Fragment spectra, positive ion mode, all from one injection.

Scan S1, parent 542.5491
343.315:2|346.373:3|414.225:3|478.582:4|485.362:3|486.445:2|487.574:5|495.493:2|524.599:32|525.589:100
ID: Best ion formula, uncertain: C34H72NO3+. Much of the strong signal is not assigned to this ion. tR 3948 s.

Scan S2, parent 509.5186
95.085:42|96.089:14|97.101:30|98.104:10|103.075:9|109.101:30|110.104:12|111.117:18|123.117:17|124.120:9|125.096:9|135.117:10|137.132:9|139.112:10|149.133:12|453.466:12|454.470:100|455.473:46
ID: Fragments with one fitting formula: 149.133 C11H17+, 139.112 C9H15O+, 137.132 C10H17+, 135.117 C10H15+, 125.096 C8H13O+, 123.117 C9H15+, 111.117 C8H15+, 109.101 C8H13+, 103.075 C5H11O2+, 97.101 C7H13+, 95.085 C7H11+. No confident formula. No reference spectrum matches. tR 3950 s.

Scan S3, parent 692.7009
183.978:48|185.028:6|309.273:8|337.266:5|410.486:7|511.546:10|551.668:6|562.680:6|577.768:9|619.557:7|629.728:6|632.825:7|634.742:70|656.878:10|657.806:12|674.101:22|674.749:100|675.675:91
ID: Reads as inorganic or metal-containing ion. tR 3935 s.

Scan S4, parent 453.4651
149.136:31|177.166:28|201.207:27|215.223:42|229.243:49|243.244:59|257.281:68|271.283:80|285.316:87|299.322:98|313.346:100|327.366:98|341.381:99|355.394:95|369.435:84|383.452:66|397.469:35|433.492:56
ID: Best ion formula, uncertain: C30H61O2+. Much of the strong signal is not assigned to this ion. tR 3945 s.

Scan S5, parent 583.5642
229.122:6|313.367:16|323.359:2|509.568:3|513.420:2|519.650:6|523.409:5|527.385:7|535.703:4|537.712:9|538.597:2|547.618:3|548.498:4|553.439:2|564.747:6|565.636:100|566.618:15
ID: Best ion formula, uncertain: C37H75O4+. This scan alone may not settle the call. tR 3919 s.

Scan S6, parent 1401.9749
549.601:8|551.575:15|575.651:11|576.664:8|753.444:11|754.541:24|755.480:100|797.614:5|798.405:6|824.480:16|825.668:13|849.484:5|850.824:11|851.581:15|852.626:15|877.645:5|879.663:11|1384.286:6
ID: Best ion formula, uncertain: C77H143O17P2+. Another ion of the same compound would help confirm this. Much of the strong signal is not assigned to this ion. tR 3938 s.

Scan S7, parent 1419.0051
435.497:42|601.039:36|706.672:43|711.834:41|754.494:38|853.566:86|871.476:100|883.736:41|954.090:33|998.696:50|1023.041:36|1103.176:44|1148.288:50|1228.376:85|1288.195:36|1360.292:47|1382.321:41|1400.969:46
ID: Best ion formula, uncertain: C77H146NO17P2+. This scan alone may not settle the call. Much of the strong signal is not assigned to this ion. tR 3937 s.

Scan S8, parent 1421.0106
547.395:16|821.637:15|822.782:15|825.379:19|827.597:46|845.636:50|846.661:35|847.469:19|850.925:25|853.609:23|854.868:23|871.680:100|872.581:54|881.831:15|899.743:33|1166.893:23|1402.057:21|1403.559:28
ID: Best ion formula, uncertain: C77H146NO17P2+. What was isolated is the M+2 isotope of that ion. tR 3946 s.

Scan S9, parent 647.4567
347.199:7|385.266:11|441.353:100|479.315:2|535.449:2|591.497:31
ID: Composition C42H64O3P+; not identified further. This scan alone may not settle the call. tR 3932 s.

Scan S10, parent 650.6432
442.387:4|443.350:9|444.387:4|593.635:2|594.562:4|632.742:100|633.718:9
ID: Best ion formula, uncertain: C42H84NO3+. This scan alone may not settle the call. tR 3936 s.

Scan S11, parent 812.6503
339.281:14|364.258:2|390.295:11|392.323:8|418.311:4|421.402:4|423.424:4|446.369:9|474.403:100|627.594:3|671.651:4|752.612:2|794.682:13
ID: Best ion formula, uncertain: C47H91NO7P+. tR 3909 s.

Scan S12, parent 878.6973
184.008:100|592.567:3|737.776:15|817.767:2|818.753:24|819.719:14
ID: Best ion formula, uncertain: C52H97NO7P+. tR 3924 s.

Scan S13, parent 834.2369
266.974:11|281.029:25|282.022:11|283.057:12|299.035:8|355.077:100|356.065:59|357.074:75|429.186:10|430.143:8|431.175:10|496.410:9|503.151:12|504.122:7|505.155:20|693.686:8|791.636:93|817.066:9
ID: Reads as siloxane background ion. This scan alone may not settle the call. tR 3912 s.

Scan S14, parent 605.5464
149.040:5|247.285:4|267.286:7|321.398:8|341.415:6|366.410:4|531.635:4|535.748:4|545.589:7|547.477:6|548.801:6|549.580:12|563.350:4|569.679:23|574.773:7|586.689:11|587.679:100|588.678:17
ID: Reads as inorganic or metal-containing ion. tR 3923 s.

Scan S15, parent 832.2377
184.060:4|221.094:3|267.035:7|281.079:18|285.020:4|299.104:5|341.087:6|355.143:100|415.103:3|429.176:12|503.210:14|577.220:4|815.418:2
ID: Reads as siloxane background ion. This scan alone may not settle the call. tR 3912 s.

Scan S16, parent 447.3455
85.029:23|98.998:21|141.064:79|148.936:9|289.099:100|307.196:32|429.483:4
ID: Best ion formula, uncertain: C28H47O4+. This scan alone may not settle the call. Much of the strong signal is not assigned to this ion. tR 3938 s.

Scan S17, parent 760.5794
184.037:100 <C4H11NO5P+>|313.380:3|364.322:6 <C23H42NO2+>|369.392:4|392.346:16|420.359:8 <C23H51NO3P+>|448.402:22|619.718:7|741.817:3|742.777:9
ID: Best ion formula, uncertain: C42H83NO8P+. This scan alone may not settle the call. tR 3934 s.

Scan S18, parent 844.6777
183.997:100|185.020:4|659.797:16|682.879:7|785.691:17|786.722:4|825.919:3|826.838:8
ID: Best ion formula, uncertain: C48H95NO8P+. This scan alone may not settle the call. Much of the strong signal is not assigned to this ion. tR 3930 s.

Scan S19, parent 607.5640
95.085:40 <C7H11+>|96.088:1|97.101:21 <C7H13+>|109.101:31 <C8H13+>|111.117:13 <C8H15+>|123.117:20 <C9H15+>|125.132:3 <C9H17+>|137.132:10 <C10H17+>|151.148:4 <C11H19+>|165.164:2 <C12H21+>|179.180:2|193.195:1|249.258:5 <C18H33+>|267.268:16 <C18H35O+>|268.272:1|439.201:1|495.265:3|607.565:100 <precursor>
ID: Composition C39H75O4+; not identified further. tR 3912 s.

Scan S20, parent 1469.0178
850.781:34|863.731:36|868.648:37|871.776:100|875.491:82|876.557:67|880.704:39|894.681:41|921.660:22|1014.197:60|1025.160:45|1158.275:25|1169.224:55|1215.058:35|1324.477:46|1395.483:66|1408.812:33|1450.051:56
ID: Best ion formula, uncertain: C81H148NO17P2+. Much of the strong signal is not assigned to this ion. tR 3925 s.

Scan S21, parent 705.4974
184.073:22|327.078:100 <C18H16O4P+>|453.218:100 <C27H34O4P+>|579.359:61 <C36H52O4P+>|705.500:17 <precursor>
ID: Best ion formula, uncertain: C45H70O4P+. This scan alone may not settle the call. tR 3897 s.
Ranked candidates for C45H69O4P [M+H]+: tris(4-nonylphenyl) phosphate, CCCCCCCCCc1ccc(OP(=O)(Oc2ccc(CCCCCCCCC)cc2)Oc2ccc(CCCCCCCCC)cc2)cc1 0.05; tris(2-nonylphenyl) phosphate, CCCCCCCCCc1ccccc1OP(=O)(Oc1ccccc1CCCCCCCCC)Oc1ccccc1CCCCCCCCC 0.05; something else 0.90

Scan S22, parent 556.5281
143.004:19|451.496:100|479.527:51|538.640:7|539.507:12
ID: Best ion formula, uncertain: C34H70NO4+. This scan alone may not settle the call. tR 3927 s.

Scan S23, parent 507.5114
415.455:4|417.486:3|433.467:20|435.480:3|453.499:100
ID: Best ion formula, uncertain: C34H67O2+. This scan alone may not settle the call. tR 3942 s.

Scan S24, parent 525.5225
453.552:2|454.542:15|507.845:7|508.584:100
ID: Reads as inorganic or metal-containing ion. tR 3949 s.

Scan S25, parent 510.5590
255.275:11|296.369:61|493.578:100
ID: Composition C34H72NO+; not identified further. This scan alone may not settle the call. tR 3897 s.

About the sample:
Species: Homo sapiens
Acquired on: LTQ Orbitrap Velos
Sample metadata: material: Calu-3 2B4 cells; treatment: MERS-CoV delta4b mutant infection; method: lipidomics, positive mode; time: 12 hours
Dataset: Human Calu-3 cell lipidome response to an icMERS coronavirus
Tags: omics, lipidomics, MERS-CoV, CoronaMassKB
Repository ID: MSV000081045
